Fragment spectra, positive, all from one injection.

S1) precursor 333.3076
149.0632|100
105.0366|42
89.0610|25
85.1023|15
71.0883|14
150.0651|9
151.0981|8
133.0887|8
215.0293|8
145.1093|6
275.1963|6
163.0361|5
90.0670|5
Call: Fragments with one fitting formula: 89.0610 C4H9O2+, 85.1023 C6H13+. Commonly read as 89.0610 (polyethylene glycol unit), though other structures fit. RT = 441 s

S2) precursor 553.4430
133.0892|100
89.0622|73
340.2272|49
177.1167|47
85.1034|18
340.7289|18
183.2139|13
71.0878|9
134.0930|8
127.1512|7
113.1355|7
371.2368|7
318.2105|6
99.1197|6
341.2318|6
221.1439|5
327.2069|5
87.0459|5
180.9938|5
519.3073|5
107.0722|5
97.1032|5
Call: Ion formula probably C28H61N2O8+. Another ion of the same compound would help confirm this. Much of the strong signal is not assigned to this ion. RT = 450 s

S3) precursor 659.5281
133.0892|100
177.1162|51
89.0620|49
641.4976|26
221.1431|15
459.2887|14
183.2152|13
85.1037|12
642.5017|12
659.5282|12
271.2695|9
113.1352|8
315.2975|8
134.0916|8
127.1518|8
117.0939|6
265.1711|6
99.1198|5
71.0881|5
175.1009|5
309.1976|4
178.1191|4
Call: Ion formula probably C39H72NaO6+. This spectrum alone may not be enough to confirm it. Much of the strong signal is not assigned to this ion. RT = 442 s

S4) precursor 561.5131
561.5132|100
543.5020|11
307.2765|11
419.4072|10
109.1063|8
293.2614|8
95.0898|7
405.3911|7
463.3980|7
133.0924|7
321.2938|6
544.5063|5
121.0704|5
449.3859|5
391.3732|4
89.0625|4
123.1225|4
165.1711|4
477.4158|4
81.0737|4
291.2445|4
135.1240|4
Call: Tentative formulas, best first: C34H65N4O2+ (67% of fragment height). Top candidate: [M+H]+ of C34H64N4O2. Assuming C34H65N4O2+: main product ions: 543.5020 C34H63N4O+, 477.4158 C28H53N4O2+, 463.3980 C27H51N4O2+, 449.3859 C26H49N4O2+, 419.4072 C26H51N4+, 405.3911 C25H49N4+, 391.3732 C25H47N2O+, 321.2938 C20H37N2O+, 307.2765 C19H35N2O+, 293.2614 C18H33N2O+, 291.2445 C18H31N2O+, 135.1240 C4H15N4O+. Neutral losses: H2O to 543.5020. RT = 412 s

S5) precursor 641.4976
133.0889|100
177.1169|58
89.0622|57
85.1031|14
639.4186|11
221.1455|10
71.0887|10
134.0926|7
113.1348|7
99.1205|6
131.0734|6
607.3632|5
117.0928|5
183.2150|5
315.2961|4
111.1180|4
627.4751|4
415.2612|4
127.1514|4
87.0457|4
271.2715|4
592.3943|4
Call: Fragments with one fitting formula: 117.0928 C6H13O2+, 85.1031 C6H13+. RT = 438 s

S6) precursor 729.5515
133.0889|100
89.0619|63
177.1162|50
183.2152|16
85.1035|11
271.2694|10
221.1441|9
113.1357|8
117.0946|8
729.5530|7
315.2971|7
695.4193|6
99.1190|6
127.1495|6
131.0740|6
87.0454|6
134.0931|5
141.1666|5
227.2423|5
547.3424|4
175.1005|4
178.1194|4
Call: Fragments with one fitting formula: 127.1495 C9H19+, 87.0454 C4H7O2+. RT = 444 s

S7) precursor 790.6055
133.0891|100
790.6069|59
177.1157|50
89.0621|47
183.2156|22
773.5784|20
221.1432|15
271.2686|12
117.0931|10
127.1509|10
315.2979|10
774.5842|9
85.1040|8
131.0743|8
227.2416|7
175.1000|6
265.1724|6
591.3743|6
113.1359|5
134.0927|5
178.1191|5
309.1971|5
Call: Neutral losses: NH3 to 773.5784. Fragments with one fitting formula: 117.0931 C6H13O2+. RT = 445 s

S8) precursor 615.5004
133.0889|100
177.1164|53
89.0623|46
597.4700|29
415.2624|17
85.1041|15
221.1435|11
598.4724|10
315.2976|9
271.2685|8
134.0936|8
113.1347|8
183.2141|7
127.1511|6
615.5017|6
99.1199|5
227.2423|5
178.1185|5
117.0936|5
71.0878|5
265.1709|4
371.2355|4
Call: Ion formula probably C37H68NaO5+. This spectrum alone may not be enough to confirm it. Much of the strong signal is not assigned to this ion. RT = 440 s

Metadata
Species: Homo sapiens
Mass spectrometer: maXis
Preparation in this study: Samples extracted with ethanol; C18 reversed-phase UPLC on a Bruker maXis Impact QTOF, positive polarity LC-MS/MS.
Method: C18 RP-UPLC maXis Impact positive mode
Clinical group: healthy late preterm infant
Material: oral cavity swab
